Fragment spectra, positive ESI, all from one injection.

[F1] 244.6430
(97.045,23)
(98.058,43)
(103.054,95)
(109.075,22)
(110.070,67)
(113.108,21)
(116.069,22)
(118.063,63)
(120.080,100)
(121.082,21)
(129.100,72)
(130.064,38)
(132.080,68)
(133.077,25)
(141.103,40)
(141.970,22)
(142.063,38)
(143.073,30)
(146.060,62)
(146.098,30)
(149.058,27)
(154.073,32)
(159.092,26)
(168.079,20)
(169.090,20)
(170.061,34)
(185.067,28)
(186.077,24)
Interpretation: No confident formula. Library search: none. Elutes at 4.5 min.

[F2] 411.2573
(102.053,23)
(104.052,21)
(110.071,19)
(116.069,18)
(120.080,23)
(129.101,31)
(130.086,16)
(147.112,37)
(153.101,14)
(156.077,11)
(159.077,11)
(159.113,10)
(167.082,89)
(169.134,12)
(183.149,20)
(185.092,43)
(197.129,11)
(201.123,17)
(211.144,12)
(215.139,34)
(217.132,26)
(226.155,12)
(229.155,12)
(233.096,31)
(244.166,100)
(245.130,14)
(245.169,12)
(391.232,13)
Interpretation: Ion C20H35N4O5+, likely [M+H]+ of C20H34N4O5; structure open. A better scan would help confirm this. (p = 0.81). Elutes at 4.5 min.

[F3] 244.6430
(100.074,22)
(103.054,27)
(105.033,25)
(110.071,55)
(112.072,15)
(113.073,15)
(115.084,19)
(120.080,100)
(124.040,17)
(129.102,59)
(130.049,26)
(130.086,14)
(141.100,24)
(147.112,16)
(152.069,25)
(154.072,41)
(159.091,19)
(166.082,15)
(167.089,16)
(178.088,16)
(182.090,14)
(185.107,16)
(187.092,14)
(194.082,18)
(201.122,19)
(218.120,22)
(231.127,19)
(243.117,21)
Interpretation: No confident formula. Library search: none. Elutes at 4.5 min.

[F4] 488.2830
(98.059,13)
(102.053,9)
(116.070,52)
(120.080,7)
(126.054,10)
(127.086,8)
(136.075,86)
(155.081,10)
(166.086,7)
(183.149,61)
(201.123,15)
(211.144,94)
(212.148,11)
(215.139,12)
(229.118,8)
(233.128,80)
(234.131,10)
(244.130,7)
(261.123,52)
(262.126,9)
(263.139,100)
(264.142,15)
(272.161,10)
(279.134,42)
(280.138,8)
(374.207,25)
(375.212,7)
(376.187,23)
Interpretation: Best ion formula, uncertain: C24H42NO9+. The call may need more than this one scan. (p = 0.53). Elutes at 4.6 min.

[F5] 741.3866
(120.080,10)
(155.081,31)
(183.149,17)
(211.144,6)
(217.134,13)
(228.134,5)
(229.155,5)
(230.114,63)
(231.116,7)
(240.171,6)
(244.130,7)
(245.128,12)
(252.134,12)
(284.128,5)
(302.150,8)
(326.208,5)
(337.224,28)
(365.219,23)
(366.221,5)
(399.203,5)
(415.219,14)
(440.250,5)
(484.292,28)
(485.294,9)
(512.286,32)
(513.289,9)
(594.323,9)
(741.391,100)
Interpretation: [M+H]+ of C36H52N8O9; a weak lead is CCC(C)C(NC(=O)C1CCCN1C(=O)CNC(=O)C1CCCN1C(=O)C(N)Cc1ccccc1)C(=O)N1CCCC1C(=O)NC(CC(N)=O)C(=O)O or something close to it. (p = 0.51). Elutes at 5.1 min.
Structure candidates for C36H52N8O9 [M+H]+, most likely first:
- CCC(C)C(NC(=O)C1CCCN1C(=O)CNC(=O)C1CCCN1C(=O)C(N)Cc1ccccc1)C(=O)N1CCCC1C(=O)NC(CC(N)=O)C(=O)O 0.35
- CC(C)CC(NC(=O)C1CCCN1C(=O)CNC(=O)C1CCCN1C(=O)C(N)Cc1ccccc1)C(=O)N1CCCC1C(=O)NC(CC(N)=O)C(=O)O (in silico) 0.04
- not listed 0.61

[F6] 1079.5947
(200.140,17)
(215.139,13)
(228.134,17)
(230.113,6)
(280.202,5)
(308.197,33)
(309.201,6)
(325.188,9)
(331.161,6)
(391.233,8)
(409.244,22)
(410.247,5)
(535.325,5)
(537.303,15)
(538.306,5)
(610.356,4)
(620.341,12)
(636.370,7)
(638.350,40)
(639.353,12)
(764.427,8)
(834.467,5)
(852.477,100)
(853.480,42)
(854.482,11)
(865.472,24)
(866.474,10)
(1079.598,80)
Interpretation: [M+H]+ of C49H82N12O15; a weak lead is CCC(C)C(NC(=O)C(N)CC(N)=O)C(=O)N1CCCC1C(=O)N1CCCC1C(=O)NC(CC(C)C)C(=O)NC(C(=O)NC(CCC(N)=O)C(=O)NC(C(=O)N1CCCC1C(=O)NC(C(=O)O)C(C)C)C(C)O)C(C)O or something close to it. Likely class: Polypeptides. (p = 0.51). Elutes at 5.3 min.
Structure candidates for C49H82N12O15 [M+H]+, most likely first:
- CCC(C)C(NC(=O)C(N)CC(N)=O)C(=O)N1CCCC1C(=O)N1CCCC1C(=O)NC(CC(C)C)C(=O)NC(C(=O)NC(CCC(N)=O)C(=O)NC(C(=O)N1CCCC1C(=O)NC(C(=O)O)C(C)C)C(C)O)C(C)O 0.23
- not listed 0.77

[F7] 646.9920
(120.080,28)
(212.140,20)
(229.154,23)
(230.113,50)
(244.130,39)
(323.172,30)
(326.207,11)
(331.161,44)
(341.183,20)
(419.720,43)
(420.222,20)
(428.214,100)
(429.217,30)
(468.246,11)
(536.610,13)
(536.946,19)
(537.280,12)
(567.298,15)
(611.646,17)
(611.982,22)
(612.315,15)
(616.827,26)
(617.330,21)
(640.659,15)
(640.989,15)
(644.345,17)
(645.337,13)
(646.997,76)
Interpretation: No confident formula. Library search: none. Elutes at 5.4 min.

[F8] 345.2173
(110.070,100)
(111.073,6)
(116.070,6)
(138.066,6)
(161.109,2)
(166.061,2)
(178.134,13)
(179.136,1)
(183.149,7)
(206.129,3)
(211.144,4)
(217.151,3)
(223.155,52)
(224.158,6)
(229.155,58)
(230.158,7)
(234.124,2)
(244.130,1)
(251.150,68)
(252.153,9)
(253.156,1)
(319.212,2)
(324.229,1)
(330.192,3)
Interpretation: Probably not a sample metabolite as such: magnesium adduct ion, MgC13H34N2O5Na+. (p = 0.51). Elutes at 5.6 min.

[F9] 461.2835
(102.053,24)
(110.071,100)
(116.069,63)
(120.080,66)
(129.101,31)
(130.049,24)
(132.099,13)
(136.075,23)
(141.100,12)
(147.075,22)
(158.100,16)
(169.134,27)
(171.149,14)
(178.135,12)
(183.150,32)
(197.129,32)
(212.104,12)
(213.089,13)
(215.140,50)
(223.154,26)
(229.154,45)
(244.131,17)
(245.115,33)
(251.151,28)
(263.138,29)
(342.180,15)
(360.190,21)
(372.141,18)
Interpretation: Fragments with one fitting formula: 116.069 C5H10NO2+, 102.053 C4H8NO2+. Ranked ion formulas (unconfirmed): C22H41N2O8+ 0.11. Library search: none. Elutes at 5.6 min.

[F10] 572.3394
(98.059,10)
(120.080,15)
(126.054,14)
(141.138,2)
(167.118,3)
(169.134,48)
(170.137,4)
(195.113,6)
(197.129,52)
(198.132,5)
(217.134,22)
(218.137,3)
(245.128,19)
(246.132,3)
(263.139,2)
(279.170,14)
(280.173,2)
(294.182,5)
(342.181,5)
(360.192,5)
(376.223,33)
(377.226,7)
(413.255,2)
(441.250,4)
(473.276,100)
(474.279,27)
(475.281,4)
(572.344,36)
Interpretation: [M+H]+ of C30H45N5O6; a weak lead is CC(C)CC(NC(=O)C(Cc1ccccc1)NC(=O)C1CCCN1C(=O)C1CCCN1C(=O)C(N)C(C)C)C(=O)O or something close to it. Likely class: Polypeptides. (p = 0.56). Elutes at 5.8 min.
Structure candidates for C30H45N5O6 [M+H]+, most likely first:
- CC(C)CC(NC(=O)C(Cc1ccccc1)NC(=O)C1CCCN1C(=O)C1CCCN1C(=O)C(N)C(C)C)C(=O)O 0.56
- CCC(C)C(NC(=O)C(Cc1ccccc1)NC(=O)C1CCCN1C(=O)C1CCCN1C(=O)C(N)C(C)C)C(=O)O (in silico) 0.05
- not listed 0.39

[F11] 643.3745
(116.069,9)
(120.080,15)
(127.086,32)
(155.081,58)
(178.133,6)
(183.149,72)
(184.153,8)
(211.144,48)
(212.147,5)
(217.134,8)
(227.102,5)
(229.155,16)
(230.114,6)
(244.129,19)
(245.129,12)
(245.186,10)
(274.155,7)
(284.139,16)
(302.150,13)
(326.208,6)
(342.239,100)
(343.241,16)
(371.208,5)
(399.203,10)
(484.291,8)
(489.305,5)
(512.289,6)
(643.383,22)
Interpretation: [M+H]+ of C33H50N6O7; a weak lead is CCC(C)C(NC(=O)C1CCCN1C(=O)C(Cc1ccccc1)NC(=O)C1CCCN1C(=O)CN)C(=O)NC(CC(C)C)C(=O)O or something close to it. Likely class: Polypeptides. (p = 0.51). Elutes at 6.3 min.
Structure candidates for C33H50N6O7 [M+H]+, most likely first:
- CCC(C)C(NC(=O)C(NC(=O)C1CCCN1C(=O)C(Cc1ccccc1)NC(=O)C1CCCN1C(=O)CN)C(C)CC)C(=O)O 0.09
- CCC(C)C(NC(=O)C1CCCN1C(=O)C(Cc1ccccc1)NC(=O)C1CCCN1C(=O)CN)C(=O)NC(CC(C)C)C(=O)O 0.03
- not listed 0.88

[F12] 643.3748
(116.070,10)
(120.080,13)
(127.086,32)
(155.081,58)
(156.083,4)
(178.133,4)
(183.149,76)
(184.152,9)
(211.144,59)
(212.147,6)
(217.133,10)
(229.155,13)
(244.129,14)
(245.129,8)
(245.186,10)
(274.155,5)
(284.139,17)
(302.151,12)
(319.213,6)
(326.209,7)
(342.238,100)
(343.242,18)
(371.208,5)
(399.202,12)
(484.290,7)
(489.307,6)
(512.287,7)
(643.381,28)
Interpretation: [M+H]+ of C33H50N6O7; a weak lead is CCC(C)C(NC(=O)C1CCCN1C(=O)C(Cc1ccccc1)NC(=O)C1CCCN1C(=O)CN)C(=O)NC(CC(C)C)C(=O)O or something close to it. Likely class: Polypeptides. (p = 0.51). Elutes at 6.3 min.
Structure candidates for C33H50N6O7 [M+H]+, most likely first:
- CCC(C)C(NC(=O)C(NC(=O)C1CCCN1C(=O)C(Cc1ccccc1)NC(=O)C1CCCN1C(=O)CN)C(C)CC)C(=O)O 0.09
- CCC(C)C(NC(=O)C1CCCN1C(=O)C(Cc1ccccc1)NC(=O)C1CCCN1C(=O)CN)C(=O)NC(CC(C)C)C(=O)O 0.03
- not listed 0.88

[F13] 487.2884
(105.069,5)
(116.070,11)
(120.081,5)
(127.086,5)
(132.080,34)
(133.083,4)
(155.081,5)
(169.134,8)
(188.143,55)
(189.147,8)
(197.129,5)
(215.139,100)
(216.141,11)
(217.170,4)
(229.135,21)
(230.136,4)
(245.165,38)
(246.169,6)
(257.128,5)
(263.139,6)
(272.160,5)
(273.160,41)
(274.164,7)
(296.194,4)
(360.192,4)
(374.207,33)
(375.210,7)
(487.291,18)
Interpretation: Ion C26H39N4O5+, likely [M+H]+ of C26H38N4O5; structure open. (p = 0.76). Elutes at 6.4 min.

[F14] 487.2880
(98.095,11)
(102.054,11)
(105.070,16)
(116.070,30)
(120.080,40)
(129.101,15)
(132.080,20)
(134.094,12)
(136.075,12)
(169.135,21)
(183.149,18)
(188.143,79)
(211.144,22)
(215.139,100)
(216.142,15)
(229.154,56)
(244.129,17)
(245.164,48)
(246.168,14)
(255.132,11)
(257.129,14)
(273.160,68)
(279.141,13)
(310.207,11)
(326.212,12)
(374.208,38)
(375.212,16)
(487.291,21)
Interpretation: Ion C26H39N4O5+, likely [M+H]+ of C26H38N4O5; structure open. A better scan would help confirm this. (p = 0.71). Elutes at 6.6 min.

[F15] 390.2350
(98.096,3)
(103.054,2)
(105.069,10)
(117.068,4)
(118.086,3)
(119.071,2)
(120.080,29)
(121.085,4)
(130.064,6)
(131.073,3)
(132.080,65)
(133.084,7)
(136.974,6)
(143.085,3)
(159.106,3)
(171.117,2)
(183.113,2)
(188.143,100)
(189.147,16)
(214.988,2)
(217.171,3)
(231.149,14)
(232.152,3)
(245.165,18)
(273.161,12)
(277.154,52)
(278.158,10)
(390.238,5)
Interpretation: Best ion formula, uncertain: C21H32N3O4+. (p = 0.78). Elutes at 6.9 min.

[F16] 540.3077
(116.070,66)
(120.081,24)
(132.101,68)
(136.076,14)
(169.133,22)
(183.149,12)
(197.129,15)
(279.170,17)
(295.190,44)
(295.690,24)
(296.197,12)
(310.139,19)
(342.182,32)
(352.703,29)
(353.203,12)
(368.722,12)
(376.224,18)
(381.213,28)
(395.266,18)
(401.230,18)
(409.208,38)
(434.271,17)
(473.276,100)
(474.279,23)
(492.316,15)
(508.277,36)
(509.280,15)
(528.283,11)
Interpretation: Fragments with one fitting formula: 116.070 C5H10NO2+. Ranked ion formulas (unconfirmed): C28H47NO7P+ 0.12. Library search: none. Elutes at 7.1 min.

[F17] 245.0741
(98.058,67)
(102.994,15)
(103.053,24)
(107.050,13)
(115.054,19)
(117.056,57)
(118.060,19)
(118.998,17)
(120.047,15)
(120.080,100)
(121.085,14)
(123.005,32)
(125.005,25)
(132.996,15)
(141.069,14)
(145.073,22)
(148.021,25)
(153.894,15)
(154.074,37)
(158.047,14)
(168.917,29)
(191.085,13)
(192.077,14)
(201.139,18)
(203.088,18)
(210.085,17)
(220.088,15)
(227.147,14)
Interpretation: Ranked ion formulas (unconfirmed): C10H11F2N2O3+ 0.17; C9H13N2O6+ 0.16. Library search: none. Elutes at 8.0 min.

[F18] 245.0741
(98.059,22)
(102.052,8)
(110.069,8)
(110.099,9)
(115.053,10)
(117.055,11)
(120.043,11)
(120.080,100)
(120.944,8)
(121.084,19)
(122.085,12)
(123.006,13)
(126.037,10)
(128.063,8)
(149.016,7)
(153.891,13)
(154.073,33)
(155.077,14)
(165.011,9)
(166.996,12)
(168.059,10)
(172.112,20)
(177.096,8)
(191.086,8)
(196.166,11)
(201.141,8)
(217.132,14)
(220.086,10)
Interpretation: Fragments with one fitting formula: 102.052 C4H8NO2+. Ranked ion formulas (unconfirmed): C9H13N2O6+ 0.13. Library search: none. Elutes at 8.0 min.

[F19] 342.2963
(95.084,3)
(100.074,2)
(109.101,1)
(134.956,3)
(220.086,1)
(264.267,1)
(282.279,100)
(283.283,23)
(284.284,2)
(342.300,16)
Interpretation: Ion C20H40NO3+, likely [M+H]+ of C20H39NO3; structure open. (p = 0.77). Elutes at 9.4 min.

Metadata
Organism or sample type: Photorhabdus or Xenorhabdus
Mass spectrometer: impact
Preparation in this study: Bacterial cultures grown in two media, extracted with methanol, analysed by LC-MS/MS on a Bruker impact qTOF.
Extract: methanol
Material: bacterial culture extract
Method: Bruker impact qTOF LC-MS/MS
Title: PhotoXeno Thai screen
MassIVE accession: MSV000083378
